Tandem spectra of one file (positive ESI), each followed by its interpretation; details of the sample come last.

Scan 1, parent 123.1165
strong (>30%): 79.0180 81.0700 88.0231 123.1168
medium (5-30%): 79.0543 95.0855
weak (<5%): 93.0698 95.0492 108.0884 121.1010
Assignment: Composition C9H15+; not identified further. Elutes at 4.5 min.

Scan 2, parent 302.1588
strong (>30%): 83.0492 [C5H7O+] 123.1167 [C9H15+]
medium (5-30%): 81.0699 [C6H9+] 82.0778 84.0444 [C4H6NO+] 86.0600 [C4H8NO+] 88.0756 [C4H10NO+] 106.0861 [C4H12NO2+] 107.0854 [C8H11+] 115.0389 [C5H7O3+] 122.1089 125.0960 [C8H13O+] 225.0905 284.2939
weak (<5%): 83.0855 [C6H11+] 84.0808 95.0854 102.0913 112.0881 140.1196 170.1174 197.0960
Assignment: Best ion formula, uncertain: C14H24NO6+. Estimated probability 0.53. Elutes at 4.5 min.

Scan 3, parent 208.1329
strong (>30%): 208.1331 [C12H18NO2+ precursor]
medium (5-30%): 84.9597 108.0807 [C7H10N+] 143.9967 151.0626 [C8H9NO2+•] 179.0939 [C10H13NO2+•] 180.1017 [C10H14NO2+ (C2H4 lost)]
weak (<5%): 102.9702 107.0729 [C7H9N+•] 120.9806 125.9862 134.0599 [C8H8NO+ (C4H10O lost)] 135.1039 [C9H13N+•] 136.1119 [C9H14N+ (C3H4O2 lost)] 150.0550 152.0705 [C8H10NO2+ (C4H8 lost)] 152.1434 [C10H18N+ (C2O2 lost)] 162.0070 162.0912 178.0862 [C10H12NO2+ (C2H6 lost)] 193.1095 [C11H15NO2+•]
Assignment: Composition C12H18NO2+; not identified further. This scan alone may not settle the call. Estimated probability 0.97. Elutes at 4.6 min.

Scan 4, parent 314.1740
strong (>30%): 314.1745 [C19H24NO3+ precursor]
medium (5-30%): 121.0647 [C8H9O+] 194.1174 [C11H16NO2+] 269.2666
weak (<5%): 81.0700 [C6H9+] 84.0808 93.0699 [C7H9+] 95.0853 [C7H11+] 96.0888 103.0541 109.1013 [C8H13+] 111.0441 121.1009 [C9H13+] 123.1166 [C9H15+] 135.1166 147.1167 175.0624 188.0701 [C11H10NO2+] 233.0591 260.2097 273.2044 278.2189 279.2312 296.2304 297.2990
Assignment: Best ion formula, uncertain: C19H24NO3+. This scan alone may not settle the call. Estimated probability 0.77. Elutes at 4.6 min.

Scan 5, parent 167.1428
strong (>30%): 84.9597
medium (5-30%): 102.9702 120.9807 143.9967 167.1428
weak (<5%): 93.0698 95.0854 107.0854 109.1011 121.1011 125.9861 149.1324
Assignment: Composition C11H19O+; not identified further. Some main peaks are unassigned, so the spectrum may be mixed. Elutes at 4.6 min.

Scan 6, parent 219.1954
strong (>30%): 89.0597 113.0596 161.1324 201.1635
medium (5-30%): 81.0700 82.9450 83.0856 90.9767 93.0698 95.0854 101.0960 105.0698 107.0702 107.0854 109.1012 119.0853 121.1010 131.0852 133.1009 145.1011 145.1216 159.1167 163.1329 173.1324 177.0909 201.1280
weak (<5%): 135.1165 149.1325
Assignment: Likely formula C12H26O3 ([M+H]+, ion C12H27O3+). Elutes at 4.7 min.

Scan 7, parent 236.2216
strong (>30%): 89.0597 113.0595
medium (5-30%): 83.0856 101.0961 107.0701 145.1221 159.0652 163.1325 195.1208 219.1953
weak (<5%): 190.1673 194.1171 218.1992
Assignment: Composition C12H30NO3+; not identified further. Elutes at 4.7 min.

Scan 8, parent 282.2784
strong (>30%): 282.2787 [C18H36NO+ precursor]
medium (5-30%): 95.0855 [C7H11+] 133.0647 134.0680 252.2683 [C17H34N+ (CH2O lost)] 264.2682 [C18H34N+ (H2O lost)]
weak (<5%): 79.0544 [C6H7+] 81.0700 [C6H9+] 82.0654 [C5H8N+] 83.0493 [C5H7O+] 83.0856 [C6H11+] 85.1012 [C6H13+] 86.0601 [C4H8NO+] 93.0699 [C7H9+] 95.0491 96.0805 [C6H10N+] 97.0647 97.1011 [C7H13+] 107.0854 [C8H11+] 108.0887 109.1011 [C8H13+] 111.1168 [C8H15+] 121.1011 [C9H13+] 123.1166 [C9H15+] 135.1166 [C10H15+] 149.1324 264.2043 265.2516
Assignment: Best ion formula, uncertain: C18H36NO+. Estimated probability 0.77. Elutes at 4.7 min.

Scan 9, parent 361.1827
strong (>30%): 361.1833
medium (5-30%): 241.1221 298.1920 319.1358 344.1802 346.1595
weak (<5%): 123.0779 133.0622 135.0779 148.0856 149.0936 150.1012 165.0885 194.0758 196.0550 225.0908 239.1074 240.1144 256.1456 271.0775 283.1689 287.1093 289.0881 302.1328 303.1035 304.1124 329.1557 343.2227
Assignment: Mass differences fit C3H6 to 319.1358. Formula candidates: C21H29O3S+ (score 0.75, explains 85%); C15H30NaO8+ (score 0.10, explains 60%). Assuming C21H29O3S+: fragments: 329.1557 C20H25O2S+, 319.1358 C18H23O3S+, 289.0881 C16H17O3S+, 287.1093 C17H19O2S+, 283.1689 C19H23O2+, 241.1221 C16H17O2+, 225.0908 C15H13O2+. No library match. Elutes at 4.7 min.

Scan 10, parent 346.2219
strong (>30%): 113.0596 [C6H9O2+]
medium (5-30%): 155.1064 [C9H15O2+] 346.2192 [C17H32NO6+ precursor]
weak (<5%): 83.0855 109.1012 137.0960 138.0993 167.1066
Assignment: Likely formula C17H28O6 ([M+NH4]+, ion C17H32NO6+). Estimated probability 0.87. Elutes at 4.8 min.

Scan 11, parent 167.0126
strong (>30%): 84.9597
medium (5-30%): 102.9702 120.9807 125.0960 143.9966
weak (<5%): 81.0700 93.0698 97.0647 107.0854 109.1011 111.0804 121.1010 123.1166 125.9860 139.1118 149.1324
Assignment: Reads as inorganic or metal-containing ion. Estimated probability 0.80. Elutes at 4.8 min.

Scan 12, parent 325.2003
strong (>30%): 209.1167 [C12H17O3+] 237.1115 [C13H17O4+ (C5H12O lost)]
medium (5-30%): 111.0437 [C6H7O2+] 153.0542 [C8H9O3+] 181.0490 [C9H9O4+] 191.1061 [C12H15O2+] 269.1374 [C14H21O5+ (C4H8 lost)] 293.1736 [C17H25O4+ (CH4O lost)] 325.2002 [C18H29O5+ precursor]
weak (<5%): 115.0386 181.1217 219.1010 251.1269
Assignment: Likely formula C18H28O5 ([M+H]+, ion C18H29O5+). Estimated probability 0.84. Elutes at 4.9 min.

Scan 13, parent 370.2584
strong (>30%): 209.1170 [C12H17O3+] 237.1119 269.1378 [C14H21O5+] 325.2004 [C18H29O5+ (C2H7N lost)]
medium (5-30%): 154.0776 155.0809 214.9447 293.1740 [C17H25O4+ (C3H11NO lost)]
weak (<5%): 111.0438 137.9058 153.0545 181.0491 191.1064 196.9345 215.9481 251.1277 273.9690 274.9812 275.9839
Assignment: Best ion formula, uncertain: C20H36NO5+. Estimated probability 0.60. Elutes at 4.9 min.

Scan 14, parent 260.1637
strong (>30%): 94.0650 [C6H8N+] 111.0440 [C6H7O2+] 260.1649 [C16H22NO2+ precursor]
medium (5-30%): 146.0599 [C9H8NO+] 158.0962 [C11H12N+] 167.1429 [C11H19O+ (C5H3NO lost)] 186.0912 [C12H12NO+ (C4H10O lost)] 204.1016 [C12H14NO2+ (C4H8 lost)]
weak (<5%): 109.1010 113.0599 [C6H9O2+] 242.1894
Assignment: Likely formula C16H21NO2 ([M+H]+, ion C16H22NO2+). Estimated probability 0.88. Elutes at 4.9 min.

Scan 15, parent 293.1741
strong (>30%): 209.1171 [C12H17O3+ (C5H8O lost)] 237.1119 [C13H17O4+ (C4H8 lost)] 251.1908
medium (5-30%): 81.0700 [C6H9+] 93.0698 [C7H9+] 95.0854 [C7H11+] 107.0854 [C8H11+] 109.1011 [C8H13+] 111.0439 [C6H7O2+] 119.0857 [C9H11+] 121.1010 [C9H13+] 123.1166 [C9H15+] 133.1007 [C10H13+] 135.1168 [C10H15+] 147.1168 [C11H15+] 149.1322 [C11H17+] 153.0546 [C8H9O3+] 159.1168 [C12H15+] 177.0913 [C11H13O2+] 181.0493 [C9H9O4+] 191.1064 [C12H15O2+] 195.1017 [C11H15O3+ (C6H10O lost)] 219.1016 [C13H15O3+ (C4H10O lost)] 250.1872 257.1894 275.1640 [C17H23O3+ (H2O lost)] 275.2001
weak (<5%): 265.1807
Assignment: Likely formula C17H24O4 ([M+H]+, ion C17H25O4+). Estimated probability 0.76. Elutes at 4.9 min.

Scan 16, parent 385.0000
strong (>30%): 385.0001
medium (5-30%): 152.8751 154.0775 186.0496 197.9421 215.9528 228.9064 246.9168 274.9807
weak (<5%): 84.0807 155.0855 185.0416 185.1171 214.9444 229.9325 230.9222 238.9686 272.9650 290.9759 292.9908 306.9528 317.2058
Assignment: Reads as inorganic or metal-containing ion. Estimated probability 0.80. Elutes at 4.9 min.

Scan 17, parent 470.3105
strong (>30%): 175.0963 [C8H15O4+] 267.1221 [C14H19O5+] 323.1480 379.2108
medium (5-30%): 83.0492 [C5H7O+] 107.0489 [C7H7O+] 113.0595 [C6H9O2+] 149.0595 [C9H9O2+] 163.1115 [C11H15O+] 219.1742 [C15H23O+] 323.1850 [C18H27O5+] 341.1592 [C17H25O7+]
weak (<5%): 101.0597 [C5H9O2+] 127.0752 397.2218
Assignment: Likely formula C25H40O7 ([M+NH4]+, ion C25H44NO7+). Estimated probability 0.84. Elutes at 5.0 min.
Chance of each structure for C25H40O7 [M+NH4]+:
0.20 CCC(=O)OCC(CO)(CO)COC(=O)CCc1cc(C(C)(C)C)c(O)c(C(C)(C)C)c1 (in silico)
0.80 other

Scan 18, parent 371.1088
strong (>30%): 154.0775 [C12H10+•] 155.0159 [C7H7O2S+]
medium (5-30%): 91.0541 [C7H7+] 109.0647 [C7H9O+] 119.0602 [C7H7N2+] 124.0517 134.0963 [C9H12N+] 139.9061 154.0322 [C7H8NOS+] 182.0632 [C9H12NOS+] 196.9342 198.0579 [C9H12NO2S+] 198.9346 214.9449 216.9453 234.9548 272.9653 274.9811 276.9812 354.0824 [C16H20NO4S2+ (NH3 lost)]
weak (<5%): 95.0491 [C6H7O+] 106.0412 106.0649 107.0491 [C7H7O+] 138.8985 232.9561 294.9923
Assignment: Likely formula C16H19NO4S2 ([M+NH4]+, ion C16H23N2O4S2+). This scan alone may not settle the call. Estimated probability 0.90. Elutes at 5.0 min.
Chance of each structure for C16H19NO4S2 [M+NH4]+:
0.44 CCN(S(=O)(=O)c1ccc(C)cc1)S(=O)(=O)c1ccc(C)cc1
0.09 CCN(S(=O)(=O)c1ccccc1C)S(=O)(=O)c1ccccc1C
0.47 other

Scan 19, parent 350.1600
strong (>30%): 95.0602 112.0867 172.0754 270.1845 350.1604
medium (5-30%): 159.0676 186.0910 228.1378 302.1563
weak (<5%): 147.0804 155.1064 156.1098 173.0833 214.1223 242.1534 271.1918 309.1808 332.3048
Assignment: Low-mass fragments fit 112.0867 C5H10N3+, 95.0602 C5H7N2+. No confident formula. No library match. Elutes at 5.0 min.

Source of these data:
Sample origin: Homo sapiens
Mass spectrometer: Q Exactive
Study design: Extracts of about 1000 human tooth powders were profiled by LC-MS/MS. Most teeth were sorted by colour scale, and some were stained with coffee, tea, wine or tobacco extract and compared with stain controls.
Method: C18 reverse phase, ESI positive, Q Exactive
Clinical group: no disease reported
Material: tooth powder
Extract: methanol-water (1:1)
Study: phase2 1000 teeth
